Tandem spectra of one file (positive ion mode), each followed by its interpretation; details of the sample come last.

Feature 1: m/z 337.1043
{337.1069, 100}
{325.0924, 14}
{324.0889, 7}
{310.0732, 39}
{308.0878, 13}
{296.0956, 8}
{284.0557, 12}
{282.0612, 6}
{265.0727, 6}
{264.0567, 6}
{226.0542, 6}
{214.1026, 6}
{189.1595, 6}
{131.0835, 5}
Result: Tentative composition C18H18NaO5+. This ion alone may not settle the call. Observed at 6.0 min.

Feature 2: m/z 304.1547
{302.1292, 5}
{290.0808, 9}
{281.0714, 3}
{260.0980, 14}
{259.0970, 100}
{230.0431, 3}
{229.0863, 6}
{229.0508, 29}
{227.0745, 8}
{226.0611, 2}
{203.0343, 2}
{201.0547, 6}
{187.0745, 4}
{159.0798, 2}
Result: Tentative composition C17H22NO4+. Estimated probability 0.73. Observed at 5.8 min.
Peak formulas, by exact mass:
- 201.0547 C12H9O3+ (loss of C5H13NO)
- 229.0863 C14H13O3+ (loss of C3H9NO)
- 259.0970 C15H15O4+ (loss of C2H7N)

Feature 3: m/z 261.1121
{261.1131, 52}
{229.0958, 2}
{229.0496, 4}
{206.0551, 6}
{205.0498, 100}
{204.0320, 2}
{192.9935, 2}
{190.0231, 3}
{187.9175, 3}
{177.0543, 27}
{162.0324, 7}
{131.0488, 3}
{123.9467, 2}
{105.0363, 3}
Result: Likely formula C15H16O4 ([M+H]+, ion C15H17O4+). A better scan would help confirm this. Estimated probability 0.81. Observed at 5.3 min.
Peak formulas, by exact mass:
- 177.0543 C10H9O3+ (loss of C5H8O)
- 205.0498 C11H9O4+ (loss of C4H8)
- 261.1131 C15H17O4+ precursor

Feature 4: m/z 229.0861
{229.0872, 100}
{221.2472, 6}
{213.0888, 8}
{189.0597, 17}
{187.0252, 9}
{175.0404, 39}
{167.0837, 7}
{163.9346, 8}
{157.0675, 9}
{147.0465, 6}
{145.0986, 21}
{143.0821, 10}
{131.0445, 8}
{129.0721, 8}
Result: The ion is C14H13O3+. A better scan would help confirm this. Observed at 5.3 min.

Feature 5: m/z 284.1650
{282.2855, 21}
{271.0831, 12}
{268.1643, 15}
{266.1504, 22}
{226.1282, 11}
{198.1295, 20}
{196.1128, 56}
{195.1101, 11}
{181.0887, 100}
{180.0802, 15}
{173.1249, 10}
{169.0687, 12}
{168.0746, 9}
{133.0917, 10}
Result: Likely formula C18H21NO2 ([M+H]+, ion C18H22NO2+). Estimated probability 0.79. Observed at 5.9 min.
Peak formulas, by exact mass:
- 180.0802 C13H10N+ (loss of C5H12O2)
- 181.0887 C13H11N+•
- 196.1128 C14H14N+ (loss of C4H8O2)

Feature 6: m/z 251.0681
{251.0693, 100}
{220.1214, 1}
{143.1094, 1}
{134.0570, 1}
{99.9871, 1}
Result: Tentative composition C14H12NaO3+. A better scan would help confirm this. Observed at 5.4 min.

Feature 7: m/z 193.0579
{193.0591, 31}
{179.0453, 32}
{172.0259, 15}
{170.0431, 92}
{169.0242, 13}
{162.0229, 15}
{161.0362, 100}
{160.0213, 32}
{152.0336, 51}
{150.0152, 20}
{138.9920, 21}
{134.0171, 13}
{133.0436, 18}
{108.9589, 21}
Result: No confident match or formula. Observed at 5.4 min.

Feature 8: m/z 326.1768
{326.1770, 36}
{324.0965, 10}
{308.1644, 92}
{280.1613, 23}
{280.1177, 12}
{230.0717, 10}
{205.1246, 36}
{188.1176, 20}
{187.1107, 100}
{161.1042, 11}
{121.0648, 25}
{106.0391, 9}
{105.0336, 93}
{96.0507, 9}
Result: Likely formula C20H23NO3 ([M+H]+, ion C20H24NO3+). A better scan would help confirm this. Estimated probability 0.73. Observed at 5.3 min.
Peak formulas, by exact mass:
- 105.0336 C7H5O+
- 121.0648 C8H9O+
- 308.1644 C20H22NO2+ (loss of H2O)
- 326.1770 C20H24NO3+ precursor

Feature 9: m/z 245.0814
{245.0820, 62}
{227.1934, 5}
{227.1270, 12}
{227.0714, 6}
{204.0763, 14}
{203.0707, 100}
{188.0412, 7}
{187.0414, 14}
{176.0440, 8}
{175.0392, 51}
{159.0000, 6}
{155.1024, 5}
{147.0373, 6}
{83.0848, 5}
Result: The ion is C14H13O4+. A better scan would help confirm this. Estimated probability 0.97. Observed at 5.9 min.
Peak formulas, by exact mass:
- 175.0392 C10H7O3+ (loss of C4H6O)
- 203.0707 C12H11O3+ (loss of C2H2O)
- 227.0714 C14H11O3+ (loss of H2O)
- 245.0820 C14H13O4+ precursor
Chance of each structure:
- Apiumetin, C=C(C)C1Cc2cc3ccc(=O)oc3c(O)c2O1 as [M+H]+ (0.12)
- C=C(C)C1Cc2c(c(O)cc3ccc(=O)oc23)O1 as [M+H]+ (0.08)
- Norbraylin, CC1(C)C=Cc2c(c(O)cc3ccc(=O)oc23)O1 as [M+H]+ (0.06)
- Khellactone, CC1(C)Oc2ccc3ccc(=O)oc3c2C(O)C1O as [M+H-H2O]+ (0.06)
- other (0.68)

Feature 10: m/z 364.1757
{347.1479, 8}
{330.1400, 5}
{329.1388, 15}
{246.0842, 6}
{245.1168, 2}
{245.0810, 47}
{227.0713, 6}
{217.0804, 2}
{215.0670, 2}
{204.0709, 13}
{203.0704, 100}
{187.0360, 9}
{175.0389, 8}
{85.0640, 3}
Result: Likely formula C19H22O6 ([M+NH4]+, ion C19H26NO6+). Likely class: Coumarins and derivatives. Estimated probability 0.98. Observed at 5.9 min.
Peak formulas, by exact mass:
- 175.0389 C10H7O3+ (loss of C9H19NO3)
- 203.0704 C12H11O3+ (loss of C7H15NO3)
- 245.0810 C14H13O4+ (loss of C5H13NO2)
- 329.1388 C19H21O5+ (loss of H2O + NH3)
Chance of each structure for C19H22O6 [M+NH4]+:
- CC(C)CC(=O)OC1C(O)c2c(ccc3ccc(=O)oc23)OC1(C)C (0.08)
- CC(C)CC(=O)OC1c2c(ccc3ccc(=O)oc23)OC(C)(C)C1O (0.04)
- CCC(C)C(=O)OC1c2c(ccc3ccc(=O)oc23)OC(C)(C)C1O (0.03)
- other (0.85)

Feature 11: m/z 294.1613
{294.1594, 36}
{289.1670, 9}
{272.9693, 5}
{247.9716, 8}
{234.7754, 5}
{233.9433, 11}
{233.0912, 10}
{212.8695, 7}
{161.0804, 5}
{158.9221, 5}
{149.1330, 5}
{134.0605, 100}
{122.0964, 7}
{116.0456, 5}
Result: Likely formula C18H19N3O ([M+H]+, ion C18H20N3O+). A better scan would help confirm this. Estimated probability 0.78. Observed at 5.3 min.
Peak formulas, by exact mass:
- 122.0964 C8H12N+ (loss of C10H8N2O)
- 134.0605 C8H8NO+ (loss of C10H12N2)
- 294.1594 C18H20N3O+ precursor
Chance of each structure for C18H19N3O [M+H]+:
- N-[2-(1H-indol-3-yl)ethyl]-2-(methylamino)benzamide, CNc1ccccc1C(=O)NCCc1c[nH]c2ccccc12 (0.25)
- N-[2-(1H-indol-2-yl)ethyl]-2-(methylamino)benzamide, CNc1ccccc1C(=O)NCCc1cc2ccccc2[nH]1 (0.04)
- other (0.71)

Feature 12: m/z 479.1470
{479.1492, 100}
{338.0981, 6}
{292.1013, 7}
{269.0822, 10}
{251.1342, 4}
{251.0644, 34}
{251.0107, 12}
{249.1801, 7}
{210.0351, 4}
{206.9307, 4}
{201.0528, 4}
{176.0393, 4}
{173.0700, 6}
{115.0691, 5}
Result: The ion is C28H24NaO6+. A better scan would help confirm this. Observed at 6.0 min.

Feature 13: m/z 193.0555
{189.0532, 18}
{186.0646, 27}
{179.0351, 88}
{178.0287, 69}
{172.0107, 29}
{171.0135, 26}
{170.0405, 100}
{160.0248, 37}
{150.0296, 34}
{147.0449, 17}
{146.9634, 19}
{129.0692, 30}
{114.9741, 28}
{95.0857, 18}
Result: No confident match or formula. Observed at 5.5 min.

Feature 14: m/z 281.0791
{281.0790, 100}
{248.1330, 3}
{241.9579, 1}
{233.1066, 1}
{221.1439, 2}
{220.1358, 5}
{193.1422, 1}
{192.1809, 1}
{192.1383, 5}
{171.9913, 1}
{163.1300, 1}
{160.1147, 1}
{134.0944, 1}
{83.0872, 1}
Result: Tentative composition C15H14NaO4+. A better scan would help confirm this. Observed at 5.8 min.

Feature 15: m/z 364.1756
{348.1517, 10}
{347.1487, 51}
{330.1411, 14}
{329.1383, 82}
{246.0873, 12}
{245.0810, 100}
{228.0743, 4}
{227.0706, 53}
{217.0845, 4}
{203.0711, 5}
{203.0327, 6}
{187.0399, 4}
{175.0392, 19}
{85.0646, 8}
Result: Tentatively CC(C)CC(=O)OC1C(O)c2c(ccc3ccc(=O)oc23)OC1(C)C or a related isomer (C19H22O6, [M+NH4]+). Likely class: Coumarins and derivatives. Estimated probability 0.51. Observed at 5.9 min.
Peak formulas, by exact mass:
- 85.0646 C5H9O+
- 175.0392 C10H7O3+ (loss of C9H19NO3)
- 187.0399 C11H7O3+ (loss of C8H19NO3)
- 203.0711 C12H11O3+ (loss of C7H15NO3)
- 245.0810 C14H13O4+ (loss of C5H13NO2)
- 329.1383 C19H21O5+ (loss of H2O + NH3)
- 347.1487 C19H23O6+ (loss of NH3)
Chance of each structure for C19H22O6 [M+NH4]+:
- CC(C)CC(=O)OC1C(O)c2c(ccc3ccc(=O)oc23)OC1(C)C (0.34)
- CC(C)CC(=O)OC1c2c(ccc3ccc(=O)oc23)OC(C)(C)C1O (0.08)
- CCC(C)C(=O)OC1C(O)c2c(ccc3ccc(=O)oc23)OC1(C)C (0.06)
- CCC(C)C(=O)OC1c2c(ccc3ccc(=O)oc23)OC(C)(C)C1O (0.03)
- other (0.49)

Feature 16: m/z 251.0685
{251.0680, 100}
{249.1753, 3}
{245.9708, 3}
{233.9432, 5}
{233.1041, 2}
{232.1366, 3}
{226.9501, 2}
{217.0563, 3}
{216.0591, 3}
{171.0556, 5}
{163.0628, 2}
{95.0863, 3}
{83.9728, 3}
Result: Tentative composition C14H12NaO3+. A better scan would help confirm this. Observed at 5.4 min.

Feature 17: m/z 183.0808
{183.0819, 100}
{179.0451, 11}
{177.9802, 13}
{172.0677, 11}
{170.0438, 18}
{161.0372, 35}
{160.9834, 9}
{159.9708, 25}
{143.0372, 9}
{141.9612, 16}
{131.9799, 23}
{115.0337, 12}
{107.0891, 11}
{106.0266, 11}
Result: The ion is C13H11O+. A better scan would help confirm this. Much of the strong signal is not assigned to this ion. Observed at 5.7 min.

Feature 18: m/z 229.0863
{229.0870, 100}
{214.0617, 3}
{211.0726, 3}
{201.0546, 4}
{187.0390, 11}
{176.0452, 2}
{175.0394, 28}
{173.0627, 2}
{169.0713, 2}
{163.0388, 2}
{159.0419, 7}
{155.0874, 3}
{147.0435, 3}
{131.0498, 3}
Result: Likely formula C14H12O3 ([M+H]+, ion C14H13O3+). Likely class: Coumarins and derivatives. Estimated probability 0.83. Observed at 5.9 min.
Peak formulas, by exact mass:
- 131.0498 C9H7O+ (loss of C5H6O2)
- 147.0435 C9H7O2+ (loss of C5H6O)
- 163.0388 C9H7O3+ (loss of C5H6)
- 175.0394 C10H7O3+ (loss of C4H6)
- 187.0390 C11H7O3+ (loss of C3H6)
- 201.0546 C12H9O3+ (loss of C2H4)
- 229.0870 C14H13O3+ precursor
Chance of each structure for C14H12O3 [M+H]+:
- Seselin, CC1(C)C=Cc2c(ccc3ccc(=O)oc23)O1 (0.09)
- angenomalin, C=C(C)C1Cc2c(ccc3ccc(=O)oc23)O1 (0.07)
- other (0.84)

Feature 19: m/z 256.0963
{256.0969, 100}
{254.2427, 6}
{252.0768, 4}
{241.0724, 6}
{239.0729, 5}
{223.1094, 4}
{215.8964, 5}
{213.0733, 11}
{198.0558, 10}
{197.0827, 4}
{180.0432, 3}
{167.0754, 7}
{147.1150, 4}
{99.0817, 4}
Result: The ion is C15H14NO3+. A better scan would help confirm this. Observed at 5.6 min.

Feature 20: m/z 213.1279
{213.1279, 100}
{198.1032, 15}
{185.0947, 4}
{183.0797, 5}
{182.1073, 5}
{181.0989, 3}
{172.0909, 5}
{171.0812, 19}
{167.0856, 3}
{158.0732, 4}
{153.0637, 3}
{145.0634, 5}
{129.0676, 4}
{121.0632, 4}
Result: The ion is C15H17O+. A better scan would help confirm this. Estimated probability 0.94. Observed at 6.0 min.
Peak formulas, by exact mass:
- 158.0732 C11H10O+•
- 167.0856 C13H11+ (loss of C2H6O)
- 171.0812 C12H11O+ (loss of C3H6)
- 183.0797 C13H11O+ (loss of C2H6)
- 198.1032 C14H14O+•
- 213.1279 C15H17O+ precursor
Chance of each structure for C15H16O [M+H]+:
- Pyrocurzerenone, CC1=Cc2c(c(C)cc3occ(C)c23)CC1 (0.31)
- 7-methoxy-1-methyl-4,9-dihydro-3H-fluorene, COc1ccc2c(c1)CC1=C2CCC=C1C (0.03)
- other (0.66)

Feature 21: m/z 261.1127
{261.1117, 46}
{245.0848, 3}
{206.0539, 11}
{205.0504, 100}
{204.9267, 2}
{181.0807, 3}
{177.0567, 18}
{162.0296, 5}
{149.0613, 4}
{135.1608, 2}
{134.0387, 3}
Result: Likely formula C15H16O4 ([M+H]+, ion C15H17O4+). A better scan would help confirm this. Estimated probability 0.81. Observed at 5.3 min.
Peak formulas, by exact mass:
- 205.0504 C11H9O4+ (loss of C4H8)
- 261.1117 C15H17O4+ precursor

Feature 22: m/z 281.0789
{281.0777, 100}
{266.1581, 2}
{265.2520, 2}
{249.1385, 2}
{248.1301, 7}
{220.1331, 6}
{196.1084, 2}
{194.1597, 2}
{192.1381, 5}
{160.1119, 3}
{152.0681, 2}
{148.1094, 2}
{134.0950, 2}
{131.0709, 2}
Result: Tentative composition C15H14NaO4+. A better scan would help confirm this. Observed at 5.8 min.

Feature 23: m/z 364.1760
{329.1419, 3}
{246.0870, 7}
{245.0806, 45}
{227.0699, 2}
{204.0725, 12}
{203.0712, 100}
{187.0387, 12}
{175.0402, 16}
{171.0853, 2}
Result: Likely formula C19H22O6 ([M+NH4]+, ion C19H26NO6+). Likely class: Coumarins and derivatives. Estimated probability 0.99. Observed at 5.8 min.
Peak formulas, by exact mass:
- 175.0402 C10H7O3+ (loss of C9H19NO3)
- 187.0387 C11H7O3+ (loss of C8H19NO3)
- 203.0712 C12H11O3+ (loss of C7H15NO3)
- 245.0806 C14H13O4+ (loss of C5H13NO2)
Chance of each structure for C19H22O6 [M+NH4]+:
- CC(C)CC(=O)OC1C(O)c2c(ccc3ccc(=O)oc23)OC1(C)C (0.08)
- CC(C)CC(=O)OC1c2c(ccc3ccc(=O)oc23)OC(C)(C)C1O (0.04)
- CCC(C)C(=O)OC1c2c(ccc3ccc(=O)oc23)OC(C)(C)C1O (0.03)
- other (0.85)

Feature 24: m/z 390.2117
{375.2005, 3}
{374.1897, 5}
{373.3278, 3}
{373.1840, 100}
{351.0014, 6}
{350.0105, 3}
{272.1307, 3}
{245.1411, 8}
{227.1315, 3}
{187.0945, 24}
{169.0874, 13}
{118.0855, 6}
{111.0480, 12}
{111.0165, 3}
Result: Tentative composition C18H32NO8+. A better scan would help confirm this. Observed at 5.3 min.

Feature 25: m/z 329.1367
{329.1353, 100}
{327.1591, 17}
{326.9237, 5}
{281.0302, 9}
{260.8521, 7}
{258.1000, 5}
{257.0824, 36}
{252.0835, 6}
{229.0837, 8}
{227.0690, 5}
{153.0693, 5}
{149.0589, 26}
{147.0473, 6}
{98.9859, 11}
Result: Tentative composition C17H22NaO5+. Observed at 5.6 min.

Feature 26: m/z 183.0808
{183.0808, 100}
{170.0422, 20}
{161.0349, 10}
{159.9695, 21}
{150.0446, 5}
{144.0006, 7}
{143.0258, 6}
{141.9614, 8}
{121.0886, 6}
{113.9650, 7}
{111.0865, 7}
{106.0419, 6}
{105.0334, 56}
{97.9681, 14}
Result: Likely Benzophenone, O=C(c1ccccc1)c1ccccc1 (C13H10O, [M+H]+). Observed at 5.7 min.

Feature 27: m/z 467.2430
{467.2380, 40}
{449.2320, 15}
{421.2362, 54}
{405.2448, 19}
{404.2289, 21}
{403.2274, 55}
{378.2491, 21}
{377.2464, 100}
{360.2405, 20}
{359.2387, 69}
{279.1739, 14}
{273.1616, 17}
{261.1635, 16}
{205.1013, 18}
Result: Tentative composition C28H35O6+. Estimated probability 0.55. Observed at 5.6 min.
Peak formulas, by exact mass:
- 205.1013 C16H13+
- 261.1635 C20H21+
- 279.1739 C20H23O+ (loss of C8H12O5)
- 359.2387 C26H31O+ (loss of C2H4O5)
- 403.2274 C27H31O3+ (loss of CH2O2 + H2O)
- 421.2362 C27H33O4+ (loss of CH2O2)
- 449.2320 C28H33O5+ (loss of H2O)
- 467.2380 C28H35O6+ precursor

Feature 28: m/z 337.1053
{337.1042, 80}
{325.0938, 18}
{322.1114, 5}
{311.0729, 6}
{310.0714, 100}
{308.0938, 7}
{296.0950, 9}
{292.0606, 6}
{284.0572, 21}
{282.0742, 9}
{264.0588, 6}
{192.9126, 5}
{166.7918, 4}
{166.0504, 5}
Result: Tentative composition C18H18NaO5+. This ion alone may not settle the call. Much of the strong signal is not assigned to this ion. Observed at 6.0 min.

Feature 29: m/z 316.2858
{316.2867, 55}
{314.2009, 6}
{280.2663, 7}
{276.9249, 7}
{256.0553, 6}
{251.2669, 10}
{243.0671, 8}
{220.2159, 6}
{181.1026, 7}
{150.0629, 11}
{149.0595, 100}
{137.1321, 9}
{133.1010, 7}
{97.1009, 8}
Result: Tentative composition C18H38NO3+. A better scan would help confirm this. Observed at 6.0 min.

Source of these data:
Sample origin: Citrus sinensis
Instrument: maXis 4G
Preparation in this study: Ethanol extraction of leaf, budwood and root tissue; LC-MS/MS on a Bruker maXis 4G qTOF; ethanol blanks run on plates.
This injection: genotype: rootstock 897 (Cleo x Flying Dragon Trifoliate); disease rating: 4; strain: Ruby Red scion; health: Sick; extract: ethanol; material: Roots; setting: orchard grove
Study: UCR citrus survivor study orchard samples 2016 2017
